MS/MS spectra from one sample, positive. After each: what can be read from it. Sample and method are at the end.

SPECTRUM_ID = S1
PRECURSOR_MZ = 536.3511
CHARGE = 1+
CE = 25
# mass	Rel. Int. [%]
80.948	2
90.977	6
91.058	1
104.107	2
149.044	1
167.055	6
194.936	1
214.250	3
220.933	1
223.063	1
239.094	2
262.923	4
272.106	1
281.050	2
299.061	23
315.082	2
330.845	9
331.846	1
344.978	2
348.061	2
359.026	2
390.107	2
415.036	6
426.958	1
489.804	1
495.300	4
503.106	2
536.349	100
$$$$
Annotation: Likely siloxane background ion. Confidence 0.95. The spectrum may be mixed. Elutes at 5.5 min.

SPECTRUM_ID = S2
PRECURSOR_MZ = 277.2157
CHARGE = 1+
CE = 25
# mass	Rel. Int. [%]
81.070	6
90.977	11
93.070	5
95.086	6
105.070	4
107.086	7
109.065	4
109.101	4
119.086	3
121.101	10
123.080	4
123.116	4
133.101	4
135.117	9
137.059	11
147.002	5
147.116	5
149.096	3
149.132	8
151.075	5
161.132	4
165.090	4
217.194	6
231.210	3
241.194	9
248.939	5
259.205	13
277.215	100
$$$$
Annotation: Composition C18H29O2+; not identified further. Confidence 1.00. Elutes at 5.5 min.
Assigned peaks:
  m/z 277.215 precursor
  m/z 231.210 C17H27+ loss of CH2O2
  m/z 217.194 C16H25+ loss of C2H4O2
  m/z 165.090 C10H13O2+
  m/z 151.075 C9H11O2+
  m/z 149.132 C11H17+
  m/z 149.096 C10H13O+
  m/z 147.116 C11H15+
  m/z 137.059 C8H9O2+
  m/z 135.117 C10H15+
  m/z 133.101 C10H13+
  m/z 123.116 C9H15+
  m/z 123.080 C8H11O+
  m/z 121.101 C9H13+
  m/z 119.086 C9H11+
  m/z 109.101 C8H13+
  m/z 109.065 C7H9O+
  m/z 107.086 C8H11+
  m/z 105.070 C8H9+
  m/z 95.086 C7H11+
  m/z 93.070 C7H9+
  m/z 81.070 C6H9+

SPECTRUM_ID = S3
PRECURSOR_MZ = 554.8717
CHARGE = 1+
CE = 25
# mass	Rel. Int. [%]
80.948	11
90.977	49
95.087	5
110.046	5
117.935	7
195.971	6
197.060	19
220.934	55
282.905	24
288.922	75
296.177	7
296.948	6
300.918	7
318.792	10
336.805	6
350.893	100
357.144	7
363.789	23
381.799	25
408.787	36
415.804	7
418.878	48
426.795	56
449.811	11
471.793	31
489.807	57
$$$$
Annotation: Likely inorganic or metal-containing ion. Confidence 0.80. Elutes at 5.6 min.

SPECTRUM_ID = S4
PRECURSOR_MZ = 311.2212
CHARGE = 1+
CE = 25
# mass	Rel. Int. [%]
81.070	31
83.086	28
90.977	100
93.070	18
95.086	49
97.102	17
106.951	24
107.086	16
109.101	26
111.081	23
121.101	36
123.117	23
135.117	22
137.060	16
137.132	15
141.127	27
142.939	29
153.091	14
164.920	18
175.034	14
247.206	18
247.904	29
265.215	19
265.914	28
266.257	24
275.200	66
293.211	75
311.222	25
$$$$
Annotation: Composition C18H31O4+; not identified further. Confidence 0.97. Elutes at 5.6 min.
Assigned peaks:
  m/z 311.222 precursor
  m/z 293.211 C18H29O3+ loss of H2O
  m/z 247.206 C17H27O+ loss of CH2O2 + H2O
  m/z 153.091 C9H13O2+
  m/z 141.127 C9H17O+
  m/z 137.132 C10H17+
  m/z 137.060 C8H9O2+
  m/z 135.117 C10H15+
  m/z 123.117 C9H15+
  m/z 121.101 C9H13+
  m/z 111.081 C7H11O+
  m/z 109.101 C8H13+
  m/z 107.086 C8H11+
  m/z 97.102 C7H13+
  m/z 95.086 C7H11+
  m/z 93.070 C7H9+
  m/z 83.086 C6H11+
  m/z 81.070 C6H9+

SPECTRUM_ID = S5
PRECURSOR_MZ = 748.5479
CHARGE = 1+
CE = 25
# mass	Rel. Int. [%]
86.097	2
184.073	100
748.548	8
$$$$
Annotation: Tentatively the lipid PC 32:1;O (C40H78NO9P, [M+H]+). Confidence 0.80. Elutes at 5.6 min.
Assigned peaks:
  m/z 748.548 precursor
  m/z 184.073 C5H15NO4P+

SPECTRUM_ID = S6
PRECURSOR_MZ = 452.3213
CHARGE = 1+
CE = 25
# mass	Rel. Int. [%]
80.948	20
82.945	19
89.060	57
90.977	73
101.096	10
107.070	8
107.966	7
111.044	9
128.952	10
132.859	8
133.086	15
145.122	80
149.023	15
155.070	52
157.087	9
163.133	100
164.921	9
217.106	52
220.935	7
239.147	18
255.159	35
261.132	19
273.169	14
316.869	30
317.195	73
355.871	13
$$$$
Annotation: [M+NH4]+ of C22H42O8; probably Bis[2-(2-butoxyethoxy)ethyl] hexandioate, CCCCOCCOCCOC(=O)CCCCC(=O)OCCOCCOCCCC or a near isomer. Confidence 0.88. Elutes at 5.6 min.
Assigned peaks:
  m/z 217.106 C10H17O5+
  m/z 163.133 C8H19O3+
  m/z 157.087 C8H13O3+
  m/z 155.070 C8H11O3+
  m/z 149.023 C8H5O3+
  m/z 145.122 C8H17O2+
  m/z 133.086 C6H13O3+
  m/z 111.044 C6H7O2+
  m/z 107.070 C4H11O3+
  m/z 101.096 C6H13O+
  m/z 89.060 C4H9O2+
Ranked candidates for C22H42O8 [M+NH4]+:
  Bis[2-(2-butoxyethoxy)ethyl] hexandioate, CCCCOCCOCCOC(=O)CCCCC(=O)OCCOCCOCCCC, p=0.34
  bis[2-(2-butoxyethoxy)ethyl] 2-propylpropanedioate, CCCCOCCOCCOC(=O)C(CCC)C(=O)OCCOCCOCCCC, p=0.04
  bis[2-[2-(2-methylpropoxy)ethoxy]ethyl] hexanedioate, CC(C)COCCOCCOC(=O)CCCCC(=O)OCCOCCOCC(C)C, p=0.04
  bis[2-(2-butoxyethoxy)ethyl] 3-methylpentanedioate, CCCCOCCOCCOC(=O)CC(C)CC(=O)OCCOCCOCCCC, p=0.03
  something else, p=0.55

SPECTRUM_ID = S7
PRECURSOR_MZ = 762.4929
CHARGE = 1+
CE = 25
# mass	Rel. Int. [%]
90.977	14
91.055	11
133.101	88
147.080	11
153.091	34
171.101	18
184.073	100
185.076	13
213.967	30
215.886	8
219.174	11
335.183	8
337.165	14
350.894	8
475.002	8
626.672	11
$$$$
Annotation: Small ions: 171.101 C9H15O3+, 147.080 C10H11O+, 133.101 C10H13+, 91.055 C7H7+. Elutes at 5.6 min.

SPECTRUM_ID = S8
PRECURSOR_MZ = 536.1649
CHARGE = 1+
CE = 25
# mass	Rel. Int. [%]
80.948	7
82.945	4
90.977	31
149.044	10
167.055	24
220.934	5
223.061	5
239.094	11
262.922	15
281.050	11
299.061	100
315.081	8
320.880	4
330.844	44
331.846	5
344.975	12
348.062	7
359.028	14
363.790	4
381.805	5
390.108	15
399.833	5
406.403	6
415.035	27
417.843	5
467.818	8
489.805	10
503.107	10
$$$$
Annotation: Small ions: 149.044 C5H9O5+. The spectrum may be mixed. Elutes at 5.6 min.

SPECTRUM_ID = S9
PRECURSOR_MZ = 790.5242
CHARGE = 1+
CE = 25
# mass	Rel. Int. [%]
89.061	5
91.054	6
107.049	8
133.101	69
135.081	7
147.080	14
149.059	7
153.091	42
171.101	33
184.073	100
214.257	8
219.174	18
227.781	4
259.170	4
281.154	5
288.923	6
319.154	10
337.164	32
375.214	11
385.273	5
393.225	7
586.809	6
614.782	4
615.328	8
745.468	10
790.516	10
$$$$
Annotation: Neutral losses: C2H7N to 745.468. Small ions: 135.081 C9H11O+, 133.101 C10H13+, 107.049 C7H7O+, 91.054 C7H7+. Elutes at 5.6 min.

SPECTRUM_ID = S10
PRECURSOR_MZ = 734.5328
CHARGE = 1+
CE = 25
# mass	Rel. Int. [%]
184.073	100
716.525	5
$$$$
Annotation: Ion C39H77NO9P+, likely [M+H]+ of C39H76NO9P; structure open. Likely class: Glycerophospholipids. Confidence 0.98. Elutes at 5.6 min.
Assigned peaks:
  m/z 716.525 C39H75NO8P+ loss of H2O
  m/z 184.073 C5H15NO4P+

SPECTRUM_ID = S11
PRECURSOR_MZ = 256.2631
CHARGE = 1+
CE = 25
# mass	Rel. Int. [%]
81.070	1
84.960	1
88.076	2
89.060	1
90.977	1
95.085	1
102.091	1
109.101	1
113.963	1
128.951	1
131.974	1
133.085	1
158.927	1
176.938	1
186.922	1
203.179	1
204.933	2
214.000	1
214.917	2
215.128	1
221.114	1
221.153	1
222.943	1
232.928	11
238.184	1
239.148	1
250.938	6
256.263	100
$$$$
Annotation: Tentative composition C16H34NO+. The call may need more than this one scan. Elutes at 5.7 min.

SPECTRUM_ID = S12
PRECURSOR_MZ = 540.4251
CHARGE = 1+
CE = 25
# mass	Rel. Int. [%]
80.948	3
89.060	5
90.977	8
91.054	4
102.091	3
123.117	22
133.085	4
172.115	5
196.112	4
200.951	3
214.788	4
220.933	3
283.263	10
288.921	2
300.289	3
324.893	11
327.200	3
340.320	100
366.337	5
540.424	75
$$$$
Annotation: Tentative composition C31H58NO6+. The call may need more than this one scan. Confidence 0.68. Elutes at 5.7 min.
Assigned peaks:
  m/z 540.424 precursor
  m/z 366.337 C23H44NO2+
  m/z 340.320 C21H42NO2+
  m/z 283.263 C18H35O2+
  m/z 123.117 C9H15+

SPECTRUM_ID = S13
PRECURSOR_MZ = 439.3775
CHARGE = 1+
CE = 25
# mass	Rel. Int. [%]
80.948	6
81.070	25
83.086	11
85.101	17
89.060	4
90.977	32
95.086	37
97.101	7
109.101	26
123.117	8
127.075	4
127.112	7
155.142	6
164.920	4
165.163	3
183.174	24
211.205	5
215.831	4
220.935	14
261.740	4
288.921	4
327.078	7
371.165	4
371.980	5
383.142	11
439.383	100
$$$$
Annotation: Small ions: 127.112 C8H15O+, 127.075 C7H11O2+, 123.117 C9H15+, 109.101 C8H13+, 97.101 C7H13+, 95.086 C7H11+, 89.060 C4H9O2+, 85.101 C6H13+, 83.086 C6H11+, 81.070 C6H9+. Elutes at 5.7 min.

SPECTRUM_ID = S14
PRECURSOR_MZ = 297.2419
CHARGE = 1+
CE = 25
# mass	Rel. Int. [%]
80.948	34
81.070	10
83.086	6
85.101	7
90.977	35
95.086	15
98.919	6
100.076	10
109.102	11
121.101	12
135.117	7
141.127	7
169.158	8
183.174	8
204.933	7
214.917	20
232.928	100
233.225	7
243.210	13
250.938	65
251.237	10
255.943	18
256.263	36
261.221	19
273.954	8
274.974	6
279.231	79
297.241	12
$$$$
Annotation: Composition C18H33O3+; not identified further. Much of the strong signal is not assigned to this ion. The spectrum may be mixed. Elutes at 5.7 min.

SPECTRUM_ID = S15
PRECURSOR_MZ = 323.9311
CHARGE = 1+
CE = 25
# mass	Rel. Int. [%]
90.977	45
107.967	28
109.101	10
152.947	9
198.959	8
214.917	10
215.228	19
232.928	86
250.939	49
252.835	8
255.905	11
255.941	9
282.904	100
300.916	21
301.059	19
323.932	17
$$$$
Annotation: Likely inorganic or metal-containing ion. Confidence 0.80. Elutes at 5.7 min.

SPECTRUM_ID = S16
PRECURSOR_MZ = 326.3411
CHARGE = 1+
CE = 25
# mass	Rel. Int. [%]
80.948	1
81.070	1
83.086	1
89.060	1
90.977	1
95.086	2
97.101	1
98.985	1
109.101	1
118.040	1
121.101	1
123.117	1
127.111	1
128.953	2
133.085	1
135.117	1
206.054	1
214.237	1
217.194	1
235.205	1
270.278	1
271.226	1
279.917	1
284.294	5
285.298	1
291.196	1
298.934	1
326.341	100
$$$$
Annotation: Tentative composition C21H44NO+. This scan alone may not settle the call. Elutes at 5.8 min.

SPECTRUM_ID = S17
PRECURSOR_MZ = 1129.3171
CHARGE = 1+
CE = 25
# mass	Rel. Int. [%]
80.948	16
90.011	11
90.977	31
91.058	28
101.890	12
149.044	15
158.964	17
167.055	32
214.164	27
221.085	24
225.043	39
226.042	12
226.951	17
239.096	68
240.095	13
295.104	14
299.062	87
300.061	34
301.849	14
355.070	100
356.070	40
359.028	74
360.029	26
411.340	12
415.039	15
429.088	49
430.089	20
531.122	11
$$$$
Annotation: Likely siloxane background ion. Confidence 0.95. Elutes at 5.8 min.

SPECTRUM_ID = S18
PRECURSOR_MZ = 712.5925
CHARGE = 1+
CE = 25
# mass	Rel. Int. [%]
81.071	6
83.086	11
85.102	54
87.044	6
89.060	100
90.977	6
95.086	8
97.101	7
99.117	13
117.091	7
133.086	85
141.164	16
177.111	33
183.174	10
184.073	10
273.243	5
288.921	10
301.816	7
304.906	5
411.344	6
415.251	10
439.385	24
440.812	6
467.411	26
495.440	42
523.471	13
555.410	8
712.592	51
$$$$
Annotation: Tentative composition C38H82NO10+. Confidence 0.57. Elutes at 5.8 min.
Assigned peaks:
  m/z 712.592 precursor
  m/z 555.410 C28H59O10+
  m/z 273.243 C16H33O3+
  m/z 184.073 C9H12O4+•
  m/z 183.174 C12H23O+
  m/z 141.164 C10H21+
  m/z 117.091 C6H13O2+
  m/z 99.117 C7H15+
  m/z 97.101 C7H13+
  m/z 95.086 C7H11+
  m/z 87.044 C4H7O2+
  m/z 85.102 C6H13+
  m/z 83.086 C6H11+
  m/z 81.071 C6H9+
Ranked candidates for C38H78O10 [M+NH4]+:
  CCCCCCCCCCCCCCCCCCCCOCCOCCOCCOCCOCCOCCOCCOCCOCCO (in silico), p=0.12
  CCCCCCCCCCOCCOCCOCCOCCOCCOCCOCCOCCOCCOCCCCCCCCCC, p=0.04
  something else, p=0.84

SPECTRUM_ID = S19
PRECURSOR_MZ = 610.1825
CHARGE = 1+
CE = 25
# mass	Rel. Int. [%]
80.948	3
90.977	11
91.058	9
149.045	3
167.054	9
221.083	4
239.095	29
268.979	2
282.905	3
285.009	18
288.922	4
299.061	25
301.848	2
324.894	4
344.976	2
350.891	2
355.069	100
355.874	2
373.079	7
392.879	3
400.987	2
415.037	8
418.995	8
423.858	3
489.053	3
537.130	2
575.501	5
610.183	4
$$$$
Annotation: Likely siloxane background ion. Confidence 0.95. Elutes at 5.8 min.

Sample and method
Organism or sample type: Homo sapiens
Mass spectrometer: ABI Sciex 6600 TripleTOF
Run details: strain: PLC/PRF/5 (PLC) hepatocellular carcinoma cell line; genotype: wild type; material: Cultured cells; chromatography: HILIC; ACQUITY UPLC BEH Amide (100 x 2.1mm,1.7um)
Dataset: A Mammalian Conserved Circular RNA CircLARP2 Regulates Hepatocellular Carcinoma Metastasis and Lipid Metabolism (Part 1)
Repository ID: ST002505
